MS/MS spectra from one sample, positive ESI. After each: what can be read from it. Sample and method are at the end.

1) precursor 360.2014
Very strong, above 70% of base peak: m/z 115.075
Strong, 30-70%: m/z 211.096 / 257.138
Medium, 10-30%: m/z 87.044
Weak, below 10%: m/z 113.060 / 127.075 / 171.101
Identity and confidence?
Ranked ion formulas (unconfirmed): C17H30NO7+, score 0.89. Under C17H30NO7+: peaks explained: 257.138 C13H21O5+, 211.096 C11H15O4+, 171.101 C9H15O3+, 115.075 C6H11O2+, 113.060 C6H9O2+, 87.044 C4H7O2+. RT 5.0 min.

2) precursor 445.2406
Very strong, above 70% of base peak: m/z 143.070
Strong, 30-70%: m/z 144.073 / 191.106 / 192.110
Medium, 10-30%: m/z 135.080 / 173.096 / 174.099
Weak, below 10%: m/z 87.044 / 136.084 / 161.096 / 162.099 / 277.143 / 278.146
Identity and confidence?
Ion C25H34NO6+, likely [M+NH4]+ of C25H30O6; structure open. Class: Benzene and substituted derivatives. What was isolated is the M+1 isotope of that ion. RT 5.0 min.

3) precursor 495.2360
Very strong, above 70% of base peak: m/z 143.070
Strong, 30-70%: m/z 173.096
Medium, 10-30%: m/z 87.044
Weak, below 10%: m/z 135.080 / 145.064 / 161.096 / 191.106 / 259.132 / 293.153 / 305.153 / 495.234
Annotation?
Tentatively C=C(C)C(=O)OCC(O)COc1ccc(C(C)(C)c2ccc(OCC(O)COC(=O)C(=C)C)cc2)cc1 (C29H36O8, [M+H-H2O]+). RT 5.0 min.
Structure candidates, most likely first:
- C=C(C)C(=O)OCC(O)COc1ccc(C(C)(C)c2ccc(OCC(O)COC(=O)C(=C)C)cc2)cc1 as [M+H-H2O]+, p=64%
- C=C(C)C(=O)OCC(O)COc1ccccc1C(CC)c1ccccc1OCC(O)COC(=O)C(=C)C as [M+H-H2O]+, p=5%
- C=C(C)C(=O)OCC(O)COc1ccc(C(C)(C)c2ccccc2OCC(O)COC(=O)C(=C)C)cc1 as [M+H-H2O]+, p=4%
- C=C(C)C(=O)OCC=COc1ccc(C(C)(C)c2ccc(OCC(O)COC(=O)C(=C)C)cc2)cc1 as [M+H]+ (in silico), p=3%
- C=C(C)C(=O)OCC(O)COc1ccc(C(CC)c2ccc(OCC(O)COC(=O)C(=C)C)cc2)cc1 as [M+H-H2O]+, p=3%
- something else, p=21%
Peaks:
- m/z 87.044 C4H7O2+
- m/z 143.070 C7H11O3+
- m/z 173.096 C12H13O+
- m/z 495.234 precursor

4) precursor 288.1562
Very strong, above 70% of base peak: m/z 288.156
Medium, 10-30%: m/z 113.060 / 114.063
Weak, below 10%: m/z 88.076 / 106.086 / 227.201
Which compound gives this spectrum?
Best ion formula, uncertain: C15H23NNaO3+. A better scan would help confirm this. RT 5.0 min.
Peaks:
- m/z 88.076 C4H10NO+
- m/z 106.086 C4H12NO2+
- m/z 113.060 C6H9O2+
- m/z 288.156 precursor

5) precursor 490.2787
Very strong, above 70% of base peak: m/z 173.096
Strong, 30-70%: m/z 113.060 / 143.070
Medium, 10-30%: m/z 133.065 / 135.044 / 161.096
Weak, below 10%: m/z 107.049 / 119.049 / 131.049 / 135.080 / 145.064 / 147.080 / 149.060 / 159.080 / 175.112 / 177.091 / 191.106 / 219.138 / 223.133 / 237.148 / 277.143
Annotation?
Ion C27H40NO7+, likely [M+NH4]+ of C27H36O7; structure open. Class: Benzene and substituted derivatives. A better scan would help confirm this. RT 5.0 min.
Peaks:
- m/z 113.060 C6H9O2+
- m/z 119.049 C8H7O+
- m/z 131.049 C9H7O+
- m/z 133.065 C9H9O+
- m/z 135.044 C8H7O2+
- m/z 135.080 C9H11O+
- m/z 143.070 C7H11O3+
- m/z 147.080 C10H11O+
- m/z 159.080 C11H11O+
- m/z 161.096 C11H13O+
- m/z 173.096 C12H13O+
- m/z 175.112 C12H15O+
- m/z 191.106 C12H15O2+
- m/z 277.143 C16H21O4+

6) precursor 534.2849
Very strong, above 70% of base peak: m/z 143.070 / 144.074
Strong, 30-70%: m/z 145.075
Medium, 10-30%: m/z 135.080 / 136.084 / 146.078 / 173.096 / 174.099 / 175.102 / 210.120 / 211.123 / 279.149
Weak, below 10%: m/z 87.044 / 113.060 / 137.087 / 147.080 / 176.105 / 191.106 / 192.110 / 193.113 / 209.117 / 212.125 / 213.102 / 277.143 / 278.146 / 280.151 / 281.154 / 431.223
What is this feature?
By mass alone: 143.070 C7H11O3+, 113.060 C6H9O2+. RT 5.0 min.

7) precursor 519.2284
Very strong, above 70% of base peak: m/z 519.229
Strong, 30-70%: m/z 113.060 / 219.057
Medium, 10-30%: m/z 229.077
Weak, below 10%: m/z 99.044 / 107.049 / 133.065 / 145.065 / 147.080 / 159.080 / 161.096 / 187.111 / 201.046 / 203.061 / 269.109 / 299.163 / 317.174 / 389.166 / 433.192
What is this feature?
Ranked ion formulas (unconfirmed): C21H35N4O11+, score 0.10. RT 5.1 min.

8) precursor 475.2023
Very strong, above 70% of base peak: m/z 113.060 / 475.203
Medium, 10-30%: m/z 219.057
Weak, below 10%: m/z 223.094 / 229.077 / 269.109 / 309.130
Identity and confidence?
Ranked ion formulas (unconfirmed): C19H31N4O10+, score 0.29. By mass alone: 113.060 C6H9O2+. RT 5.1 min.

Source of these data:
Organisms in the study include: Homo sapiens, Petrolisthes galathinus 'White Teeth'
Acquired on: Q Exactive
Study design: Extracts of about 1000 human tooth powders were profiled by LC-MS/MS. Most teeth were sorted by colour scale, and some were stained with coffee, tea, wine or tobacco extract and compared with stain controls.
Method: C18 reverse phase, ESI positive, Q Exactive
Extract: methanol-water (1:1)
Title: phase2 1000 teeth
Accession: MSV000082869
